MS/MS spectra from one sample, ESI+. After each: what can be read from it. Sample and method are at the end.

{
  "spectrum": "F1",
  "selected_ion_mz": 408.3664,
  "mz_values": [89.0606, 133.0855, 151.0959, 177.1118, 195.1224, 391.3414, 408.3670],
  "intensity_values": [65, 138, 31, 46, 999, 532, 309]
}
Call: [M+NH4]+ of C22H46O5; a weak lead is 2-[2-[2-(2-tetradecoxyethoxy)ethoxy]ethoxy]ethanol, CCCCCCCCCCCCCCOCCOCCOCCOCCO or something close to it. Likely class: Organooxygen compounds. It comes off at 2.6 min.
Candidates for C22H46O5 [M+NH4]+, with the chance of each: 2-[2-[2-(2-tetradecoxyethoxy)ethoxy]ethoxy]ethanol, CCCCCCCCCCCCCCOCCOCCOCCOCCO: 0.51 | none of these: 0.49
Peaks: 195.1224: C8H19O5+ | 391.3414: C22H47O5+ (loss of NH3) | 408.3670: precursor

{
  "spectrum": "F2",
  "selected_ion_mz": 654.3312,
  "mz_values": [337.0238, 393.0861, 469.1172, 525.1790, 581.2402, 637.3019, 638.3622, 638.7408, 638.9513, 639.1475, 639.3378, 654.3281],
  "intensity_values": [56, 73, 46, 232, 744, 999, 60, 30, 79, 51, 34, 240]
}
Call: [M+NH4]+ of C33H50O8P2; best candidate, uncertain: CC(C)(C)c1ccc(OP2(=O)OCC3(CO2)COP(=O)(Oc2ccc(C(C)(C)C)cc2C(C)(C)C)OC3)c(C(C)(C)C)c1. It comes off at 2.7 min.
Candidates for C33H50O8P2 [M+NH4]+, with the chance of each: CC(C)(C)c1ccc(OP2(=O)OCC3(CO2)COP(=O)(Oc2ccc(C(C)(C)C)cc2C(C)(C)C)OC3)c(C(C)(C)C)c1: 0.63 | none of these: 0.37
Peaks: 393.0861: C15H23O8P2+ | 469.1172: C21H27O8P2+ (loss of C12H27N) | 525.1790: C25H35O8P2+ (loss of C8H19N) | 581.2402: C29H43O8P2+ (loss of C4H11N) | 637.3019: C33H51O8P2+ (loss of NH3) | 654.3281: precursor

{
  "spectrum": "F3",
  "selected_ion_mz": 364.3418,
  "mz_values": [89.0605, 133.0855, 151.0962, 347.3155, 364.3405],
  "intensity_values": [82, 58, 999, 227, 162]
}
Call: [M+NH4]+ of C20H42O4; probably 2-[2-(2-tetradecoxyethoxy)ethoxy]ethanol, CCCCCCCCCCCCCCOCCOCCOCCO or a near isomer. It comes off at 2.8 min.
Candidates for C20H42O4 [M+NH4]+, with the chance of each: 2-[2-(2-tetradecoxyethoxy)ethoxy]ethanol, CCCCCCCCCCCCCCOCCOCCOCCO: 0.72 | none of these: 0.28
Peaks: 151.0962: C6H15O4+ | 347.3155: C20H43O4+ (loss of NH3) | 364.3405: precursor

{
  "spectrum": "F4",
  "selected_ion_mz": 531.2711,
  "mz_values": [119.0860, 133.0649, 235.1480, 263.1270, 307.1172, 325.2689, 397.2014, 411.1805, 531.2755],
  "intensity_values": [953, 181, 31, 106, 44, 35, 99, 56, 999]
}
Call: Low-mass fragments fit 119.0860 C9H11+. Ranked ion formulas (unconfirmed): C33H39O6+ (95% of fragment height). It comes off at 2.8 min.

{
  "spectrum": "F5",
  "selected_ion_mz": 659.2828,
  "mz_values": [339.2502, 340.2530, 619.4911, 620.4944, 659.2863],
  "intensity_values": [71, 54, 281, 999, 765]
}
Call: Tentative composition C33H50NaO8P2+. This ion alone may not settle the call. Some main peaks are unassigned, so the spectrum may be mixed. It comes off at 2.9 min.

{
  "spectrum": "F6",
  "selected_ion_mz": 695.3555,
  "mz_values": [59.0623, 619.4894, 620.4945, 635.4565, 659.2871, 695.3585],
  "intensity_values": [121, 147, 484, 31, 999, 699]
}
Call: Tentative composition C35H57N2O8P2+. This ion alone may not settle the call. Some main peaks are unassigned, so the spectrum may be mixed. It comes off at 2.9 min.

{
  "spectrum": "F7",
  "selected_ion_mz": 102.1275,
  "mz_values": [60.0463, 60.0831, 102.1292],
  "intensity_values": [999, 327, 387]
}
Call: Tentative composition C6H16N+. Some main peaks are unassigned, so the spectrum may be mixed. It comes off at 3.0 min.

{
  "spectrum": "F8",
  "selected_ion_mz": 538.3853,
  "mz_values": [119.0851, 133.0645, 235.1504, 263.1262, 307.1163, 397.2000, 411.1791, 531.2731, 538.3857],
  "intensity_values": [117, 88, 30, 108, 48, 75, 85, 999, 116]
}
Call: The ion is C27H57NO7P+. Some main peaks are unassigned, so the spectrum may be mixed. It comes off at 3.0 min.

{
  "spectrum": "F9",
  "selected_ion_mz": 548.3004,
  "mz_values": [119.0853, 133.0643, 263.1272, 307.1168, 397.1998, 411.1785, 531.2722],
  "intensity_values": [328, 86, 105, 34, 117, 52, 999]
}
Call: C33H42NO6+; most likely C33H38O6 as [M+NH4]+. No structure assigned. It comes off at 3.1 min.
Peaks: 119.0853: C9H11+ | 133.0643: C9H9O+ | 263.1272: C15H19O4+ | 397.1998: C24H29O5+ (loss of C9H13NO) | 411.1785: C24H27O6+ (loss of C9H15N) | 531.2722: C33H39O6+ (loss of NH3)

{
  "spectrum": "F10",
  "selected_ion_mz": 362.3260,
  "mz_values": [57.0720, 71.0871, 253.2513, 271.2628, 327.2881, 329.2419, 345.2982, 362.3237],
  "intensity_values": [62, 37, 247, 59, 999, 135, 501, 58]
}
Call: Probably MG 17:0, C20H40O4, as [M+NH4]+. It comes off at 3.2 min.
Peaks: 253.2513: C17H33O+ (loss of C3H11NO3) | 271.2628: C17H35O2+ (loss of C3H9NO2) | 327.2881: C20H39O3+ (loss of H2O + NH3) | 345.2982: C20H41O4+ (loss of NH3) | 362.3237: precursor

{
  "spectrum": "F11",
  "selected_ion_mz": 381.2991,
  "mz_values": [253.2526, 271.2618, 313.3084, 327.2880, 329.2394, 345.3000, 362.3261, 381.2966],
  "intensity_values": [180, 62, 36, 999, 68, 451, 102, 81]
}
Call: A weak lead: MG 18:0, C21H42O4, [M+Na]+. It comes off at 3.2 min.
Peaks: 253.2526: C17H33O+ (loss of C4H9NaO3) | 271.2618: C17H35O2+ (loss of C4H7NaO2) | 327.2880: C20H39O3+ (loss of CH3NaO) | 345.3000: C20H41O4+ (loss of CHNa) | 381.2966: precursor

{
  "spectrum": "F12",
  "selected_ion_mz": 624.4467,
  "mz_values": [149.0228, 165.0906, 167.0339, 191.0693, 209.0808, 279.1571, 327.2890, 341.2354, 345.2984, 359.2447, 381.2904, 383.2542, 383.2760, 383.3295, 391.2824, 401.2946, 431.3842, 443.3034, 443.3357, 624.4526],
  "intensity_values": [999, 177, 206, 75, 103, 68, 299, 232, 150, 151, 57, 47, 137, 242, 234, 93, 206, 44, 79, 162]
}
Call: Tentative composition C35H62NO8+. A better scan would help confirm this. It comes off at 3.2 min.
Peaks: 149.0228: C8H5O3+ | 165.0906: C10H13O2+ | 167.0339: C8H7O4+ | 191.0693: C11H11O3+ | 209.0808: C11H13O4+ | 279.1571: C16H23O4+ | 327.2890: C20H39O3+ | 341.2354: C22H31NO2+• | 345.2984: C20H41O4+ | 359.2447: C22H33NO3+• | 383.2760: C22H39O5+ | 383.3295: C27H43O+ | 391.2824: C24H39O4+ | 443.3357: C25H47O6+ (loss of C10H15NO2) | 624.4526: precursor

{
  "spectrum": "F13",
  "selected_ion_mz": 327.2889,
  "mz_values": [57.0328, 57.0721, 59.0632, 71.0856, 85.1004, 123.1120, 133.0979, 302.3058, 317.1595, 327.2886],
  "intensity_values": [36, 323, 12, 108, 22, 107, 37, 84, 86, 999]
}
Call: Tentative composition C20H39O3+. A better scan would help confirm this. It comes off at 3.2 min.

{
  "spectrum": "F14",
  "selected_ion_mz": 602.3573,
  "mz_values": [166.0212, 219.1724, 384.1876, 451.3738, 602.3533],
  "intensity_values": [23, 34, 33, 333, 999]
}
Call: Tentative composition C34H49N3NaO5+. This ion alone may not settle the call. It comes off at 3.3 min.

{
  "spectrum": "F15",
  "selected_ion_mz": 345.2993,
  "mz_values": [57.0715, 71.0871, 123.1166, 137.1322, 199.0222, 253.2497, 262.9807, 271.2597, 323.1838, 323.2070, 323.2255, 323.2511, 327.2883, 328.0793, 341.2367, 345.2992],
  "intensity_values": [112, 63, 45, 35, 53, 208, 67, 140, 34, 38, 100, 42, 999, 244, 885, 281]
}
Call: Probably MG 17:0, C20H40O4, as [M+H]+. Some main peaks are unassigned, so the spectrum may be mixed. It comes off at 3.3 min.

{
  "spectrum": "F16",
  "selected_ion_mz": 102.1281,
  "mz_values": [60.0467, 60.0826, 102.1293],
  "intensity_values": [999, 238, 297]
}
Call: Tentative composition C6H16N+. Some main peaks are unassigned, so the spectrum may be mixed. It comes off at 3.4 min.

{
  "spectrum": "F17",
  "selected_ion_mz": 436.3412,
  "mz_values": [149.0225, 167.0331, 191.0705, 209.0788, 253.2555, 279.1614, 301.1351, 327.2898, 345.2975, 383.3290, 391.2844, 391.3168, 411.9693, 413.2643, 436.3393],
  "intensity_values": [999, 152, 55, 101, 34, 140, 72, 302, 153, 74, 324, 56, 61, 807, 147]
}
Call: C26H46NO4+; most likely C26H42O4 as [M+NH4]+. No structure assigned. A better scan would help confirm this. It comes off at 3.4 min.
Peaks: 149.0225: C8H5O3+ | 167.0331: C8H7O4+ | 191.0705: C11H11O3+ | 327.2898: C20H39O3+ (loss of C6H7NO) | 345.2975: C20H41O4+ (loss of C6H5N) | 391.2844: C24H39O4+ (loss of C2H7N) | 436.3393: precursor

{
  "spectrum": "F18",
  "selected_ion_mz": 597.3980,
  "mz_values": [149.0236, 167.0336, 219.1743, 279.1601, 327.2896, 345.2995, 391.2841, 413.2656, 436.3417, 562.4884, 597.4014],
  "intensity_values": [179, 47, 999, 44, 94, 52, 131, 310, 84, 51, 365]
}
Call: [M+NH4]+ of C34H49N3O5; best candidate, uncertain: Cn1c(=O)n(Cc2cc(C(C)(C)C)c(O)c(C(C)(C)C)c2)c(=O)n(Cc2cc(C(C)(C)C)c(O)c(C(C)(C)C)c2)c1=O. It comes off at 3.4 min.
Candidates for C34H49N3O5 [M+NH4]+, with the chance of each: Cn1c(=O)n(Cc2cc(C(C)(C)C)c(O)c(C(C)(C)C)c2)c(=O)n(Cc2cc(C(C)(C)C)c(O)c(C(C)(C)C)c2)c1=O: 0.56 | none of these: 0.44
Peaks: 149.0236: C8H5O3+ | 167.0336: C8H7O4+ | 219.1743: C15H23O+ | 327.2896: C20H39O3+ | 413.2656: C26H37O4+ (loss of C8H16N4O) | 436.3417: C26H46NO4+ (loss of C8H7N3O) | 597.4014: precursor

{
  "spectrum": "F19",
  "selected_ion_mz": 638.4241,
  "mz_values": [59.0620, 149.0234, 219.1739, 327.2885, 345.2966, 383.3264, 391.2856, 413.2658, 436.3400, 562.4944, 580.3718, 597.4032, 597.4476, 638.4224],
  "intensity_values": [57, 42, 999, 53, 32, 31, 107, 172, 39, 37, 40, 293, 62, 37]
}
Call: Tentative composition C36H56N5O5+. This ion alone may not settle the call. It comes off at 3.4 min.
Peaks: 149.0234: C8H5O3+ | 219.1739: C15H23O+ | 327.2885: C20H39O3+ | 413.2658: C26H37O4+ | 597.4032: C34H53N4O5+ (loss of C2H3N) | 638.4224: precursor

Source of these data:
Sample origin: Homo sapiens
Study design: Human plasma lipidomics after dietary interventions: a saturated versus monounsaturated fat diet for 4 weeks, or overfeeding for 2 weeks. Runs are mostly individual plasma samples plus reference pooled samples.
Material: plasma
Title: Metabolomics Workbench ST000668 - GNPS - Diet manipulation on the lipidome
